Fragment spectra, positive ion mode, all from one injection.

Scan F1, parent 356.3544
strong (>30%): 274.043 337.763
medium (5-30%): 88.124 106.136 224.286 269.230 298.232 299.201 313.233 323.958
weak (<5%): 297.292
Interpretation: Ion formula probably C22H46NO2+. Eluted at 26.8 min.

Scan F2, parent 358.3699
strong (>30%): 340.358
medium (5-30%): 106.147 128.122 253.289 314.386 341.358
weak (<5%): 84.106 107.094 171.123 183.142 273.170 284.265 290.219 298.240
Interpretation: The ion is C22H48NO2+. Eluted at 26.8 min.

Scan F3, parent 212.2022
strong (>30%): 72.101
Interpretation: The ion is C13H26NO+. Much of the strong signal is not assigned to this ion. Eluted at 26.9 min.

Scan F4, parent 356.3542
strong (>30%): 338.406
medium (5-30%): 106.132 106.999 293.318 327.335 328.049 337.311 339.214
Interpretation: Ion formula probably C22H46NO2+. Much of the strong signal is not assigned to this ion. Eluted at 26.9 min.

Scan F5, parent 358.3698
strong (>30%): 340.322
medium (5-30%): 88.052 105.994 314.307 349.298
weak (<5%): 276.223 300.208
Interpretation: The ion is C22H48NO2+. Much of the strong signal is not assigned to this ion. Eluted at 26.9 min.

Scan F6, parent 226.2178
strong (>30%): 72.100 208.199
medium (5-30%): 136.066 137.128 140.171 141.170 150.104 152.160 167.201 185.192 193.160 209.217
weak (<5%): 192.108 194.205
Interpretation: Ion formula probably C14H28NO+. A better scan would help confirm this. Much of the strong signal is not assigned to this ion. Eluted at 27.0 min.

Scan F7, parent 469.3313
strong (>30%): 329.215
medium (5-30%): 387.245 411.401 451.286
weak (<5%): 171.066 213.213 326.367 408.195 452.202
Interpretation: Ion formula probably C28H46NaO4+. A better scan would help confirm this. Much of the strong signal is not assigned to this ion. Eluted at 27.0 min.

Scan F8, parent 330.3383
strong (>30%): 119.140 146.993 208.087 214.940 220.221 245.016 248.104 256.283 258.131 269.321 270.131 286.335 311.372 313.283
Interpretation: The ion is C20H44NO2+. Much of the strong signal is not assigned to this ion. Eluted at 27.0 min.

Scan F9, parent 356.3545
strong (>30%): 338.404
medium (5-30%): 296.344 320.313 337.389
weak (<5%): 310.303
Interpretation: The ion is C22H46NO2+. Much of the strong signal is not assigned to this ion. Eluted at 27.1 min.

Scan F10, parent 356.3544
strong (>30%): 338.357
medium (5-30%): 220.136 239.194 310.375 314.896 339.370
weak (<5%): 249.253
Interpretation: The ion is C22H46NO2+. Much of the strong signal is not assigned to this ion. Eluted at 27.2 min.

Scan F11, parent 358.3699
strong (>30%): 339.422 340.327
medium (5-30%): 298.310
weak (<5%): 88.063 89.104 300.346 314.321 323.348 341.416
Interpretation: Ion formula probably C22H48NO2+. A better scan would help confirm this. Eluted at 27.2 min.

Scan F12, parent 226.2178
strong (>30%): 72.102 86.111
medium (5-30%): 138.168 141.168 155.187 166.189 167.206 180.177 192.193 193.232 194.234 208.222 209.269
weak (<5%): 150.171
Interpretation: Ion formula probably C14H28NO+. A better scan would help confirm this. Much of the strong signal is not assigned to this ion. Eluted at 27.3 min.

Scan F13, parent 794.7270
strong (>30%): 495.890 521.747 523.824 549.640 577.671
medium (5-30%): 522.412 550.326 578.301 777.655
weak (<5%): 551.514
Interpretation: Ion formula probably C49H96NO6+. Much of the strong signal is not assigned to this ion. Eluted at 27.3 min.

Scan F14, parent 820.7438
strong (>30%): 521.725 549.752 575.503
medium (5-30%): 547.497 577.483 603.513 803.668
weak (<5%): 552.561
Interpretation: Ion formula probably C51H98NO6+. Much of the strong signal is not assigned to this ion. Eluted at 27.3 min.

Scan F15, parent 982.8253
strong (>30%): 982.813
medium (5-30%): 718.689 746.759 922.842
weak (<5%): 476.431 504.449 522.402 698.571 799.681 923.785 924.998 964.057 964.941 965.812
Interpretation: Ion formula probably C58H113NO8P+. This ion alone may not settle the call. Eluted at 27.3 min.

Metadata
Species: Homo sapiens
Mass spectrometer: LTQ Orbitrap Velos
Preparation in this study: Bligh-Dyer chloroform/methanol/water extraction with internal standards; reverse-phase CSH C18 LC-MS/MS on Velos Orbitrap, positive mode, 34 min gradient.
Material: cells
Time: 48 h
Treatment: viral protein NSP12 plasmid
Strain: HEK293T
Title: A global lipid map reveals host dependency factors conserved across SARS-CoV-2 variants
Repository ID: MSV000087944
